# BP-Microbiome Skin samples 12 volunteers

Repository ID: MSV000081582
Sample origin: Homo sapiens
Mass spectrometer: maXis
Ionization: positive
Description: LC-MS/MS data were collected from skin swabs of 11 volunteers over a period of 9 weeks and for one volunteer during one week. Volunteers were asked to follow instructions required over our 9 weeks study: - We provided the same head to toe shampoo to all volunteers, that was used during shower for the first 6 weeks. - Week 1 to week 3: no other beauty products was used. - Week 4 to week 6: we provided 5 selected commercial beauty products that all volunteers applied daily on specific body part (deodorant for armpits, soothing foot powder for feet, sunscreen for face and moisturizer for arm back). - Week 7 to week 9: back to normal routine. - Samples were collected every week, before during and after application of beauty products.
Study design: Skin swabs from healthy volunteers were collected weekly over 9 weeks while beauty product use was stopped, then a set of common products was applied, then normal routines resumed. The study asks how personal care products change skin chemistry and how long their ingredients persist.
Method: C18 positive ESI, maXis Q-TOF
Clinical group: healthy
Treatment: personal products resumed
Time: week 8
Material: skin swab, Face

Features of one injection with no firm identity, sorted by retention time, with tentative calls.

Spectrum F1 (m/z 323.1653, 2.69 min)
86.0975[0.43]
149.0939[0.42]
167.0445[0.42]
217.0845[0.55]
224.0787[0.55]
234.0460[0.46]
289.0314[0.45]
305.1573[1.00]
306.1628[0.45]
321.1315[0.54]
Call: By mass alone: 86.0975 C5H12N+.

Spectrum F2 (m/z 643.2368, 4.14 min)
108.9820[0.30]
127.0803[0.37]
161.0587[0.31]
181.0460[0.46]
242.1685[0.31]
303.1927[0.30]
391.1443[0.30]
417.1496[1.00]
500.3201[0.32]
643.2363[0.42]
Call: Unassigned.

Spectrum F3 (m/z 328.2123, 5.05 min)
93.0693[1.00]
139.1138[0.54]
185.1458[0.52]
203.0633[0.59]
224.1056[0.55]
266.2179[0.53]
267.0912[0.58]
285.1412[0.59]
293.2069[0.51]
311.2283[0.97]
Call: Ion formula probably C17H30NO5+. This spectrum alone may not be enough to confirm it. Some main peaks are unassigned, so the spectrum may be mixed.
